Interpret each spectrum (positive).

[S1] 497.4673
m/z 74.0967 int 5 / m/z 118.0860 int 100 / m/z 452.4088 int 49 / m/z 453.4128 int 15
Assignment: Ion formula probably C30H61N2O3+. Estimated probability 0.58. RT = 1105 s.
Peak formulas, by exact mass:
  m/z 74.0967 C4H12N+
  m/z 118.0860 C5H12NO2+
  m/z 452.4088 C28H54NO3+

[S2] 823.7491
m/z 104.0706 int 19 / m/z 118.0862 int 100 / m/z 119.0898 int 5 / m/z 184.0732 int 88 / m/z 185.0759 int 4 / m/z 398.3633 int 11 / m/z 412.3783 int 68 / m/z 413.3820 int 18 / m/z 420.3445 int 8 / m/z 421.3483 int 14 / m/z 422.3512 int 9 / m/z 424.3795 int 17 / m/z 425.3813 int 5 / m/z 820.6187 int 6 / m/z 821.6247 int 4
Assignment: Possibly a dimer of the ion at 412.3783. By mass alone: 118.0862 C5H12NO2+, 104.0706 C4H10NO2+. RT = 1065 s

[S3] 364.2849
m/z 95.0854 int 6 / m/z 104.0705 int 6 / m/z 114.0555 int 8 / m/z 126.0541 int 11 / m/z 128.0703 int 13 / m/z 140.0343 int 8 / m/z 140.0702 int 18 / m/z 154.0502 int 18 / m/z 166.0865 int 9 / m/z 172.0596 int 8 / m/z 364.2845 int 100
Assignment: Ion formula probably C22H38NO3+. Estimated probability 0.86. RT = 1006 s.
Peak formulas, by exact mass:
  m/z 95.0854 C7H11+
  m/z 104.0705 C4H10NO2+
  m/z 114.0555 C5H8NO2+
  m/z 126.0541 C6H8NO2+
  m/z 128.0703 C6H10NO2+
  m/z 140.0343 C6H6NO3+
  m/z 140.0702 C7H10NO2+
  m/z 154.0502 C7H8NO3+
  m/z 166.0865 C9H12NO2+
  m/z 364.2845 C22H38NO3+ precursor

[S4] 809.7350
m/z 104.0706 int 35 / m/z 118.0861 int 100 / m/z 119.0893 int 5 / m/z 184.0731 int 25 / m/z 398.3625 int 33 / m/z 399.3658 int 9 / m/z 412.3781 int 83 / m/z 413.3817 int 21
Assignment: By mass alone: 118.0861 C5H12NO2+, 104.0706 C4H10NO2+. RT = 1064 s

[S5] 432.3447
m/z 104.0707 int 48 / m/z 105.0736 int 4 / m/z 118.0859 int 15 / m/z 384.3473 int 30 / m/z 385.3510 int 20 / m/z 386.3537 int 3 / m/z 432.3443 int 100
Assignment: Likely formula C25H47NO3 ([M+Na]+, ion C25H47NNaO3+). Likely class: Carboxylic acids and derivatives. This ion alone may not settle the call. Estimated probability 0.87. RT = 1034 s.
Peak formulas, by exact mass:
  m/z 104.0707 C4H10NO2+
  m/z 118.0859 C5H12NO2+
  m/z 384.3473 C23H46NO3+
  m/z 432.3443 C25H47NNaO3+ precursor

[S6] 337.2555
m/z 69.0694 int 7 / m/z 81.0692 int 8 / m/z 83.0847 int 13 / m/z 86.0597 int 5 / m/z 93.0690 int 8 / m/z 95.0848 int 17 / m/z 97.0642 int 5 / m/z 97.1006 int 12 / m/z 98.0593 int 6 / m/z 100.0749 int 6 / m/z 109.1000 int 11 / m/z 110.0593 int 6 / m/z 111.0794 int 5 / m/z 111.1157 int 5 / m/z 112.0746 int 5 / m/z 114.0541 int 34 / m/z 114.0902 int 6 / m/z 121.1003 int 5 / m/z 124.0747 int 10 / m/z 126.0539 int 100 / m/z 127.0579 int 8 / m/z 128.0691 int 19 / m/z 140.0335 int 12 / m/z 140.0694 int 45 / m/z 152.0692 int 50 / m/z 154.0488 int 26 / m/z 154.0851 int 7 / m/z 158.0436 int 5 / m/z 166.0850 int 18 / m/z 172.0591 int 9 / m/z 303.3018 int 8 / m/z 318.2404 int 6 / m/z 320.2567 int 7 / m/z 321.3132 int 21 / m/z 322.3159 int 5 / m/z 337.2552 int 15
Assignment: Ion formula probably C20H34NO3+. The selected precursor is its M+1 isotope peak. Estimated probability 0.75. RT = 1493 s

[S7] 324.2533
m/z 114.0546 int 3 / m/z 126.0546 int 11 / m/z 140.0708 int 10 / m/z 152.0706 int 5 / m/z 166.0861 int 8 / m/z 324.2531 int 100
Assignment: Likely formula C19H33NO3 ([M+H]+, ion C19H34NO3+). Estimated probability 0.88. RT = 1044 s.
Structure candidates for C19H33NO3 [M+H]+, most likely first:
  melophlin B, CCCCCCCCC(C)CCC(O)=C1C(=O)C(C)N(C)C1=O (0.05)
  CC(C)CCCCCCCCCCC(O)=C1C(=O)CN(C)C1=O (0.05)
  Melophlin C, CCCCCCCC(C)CCCC(O)=C1C(=O)C(C)N(C)C1=O (0.04)
  none of these (0.86)
Peak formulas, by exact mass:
  m/z 114.0546 C5H8NO2+
  m/z 126.0546 C6H8NO2+
  m/z 140.0708 C7H10NO2+
  m/z 152.0706 C8H10NO2+
  m/z 166.0861 C9H12NO2+
  m/z 324.2531 C19H34NO3+ precursor

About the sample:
Organism: Melophlus (sponge)
Study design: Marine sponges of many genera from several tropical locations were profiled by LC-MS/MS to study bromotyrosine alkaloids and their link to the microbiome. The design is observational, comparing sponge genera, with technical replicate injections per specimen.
Extract: dichloromethane-methanol (1:1)
Material: frozen sponge tissue
Setting: Guam
Method: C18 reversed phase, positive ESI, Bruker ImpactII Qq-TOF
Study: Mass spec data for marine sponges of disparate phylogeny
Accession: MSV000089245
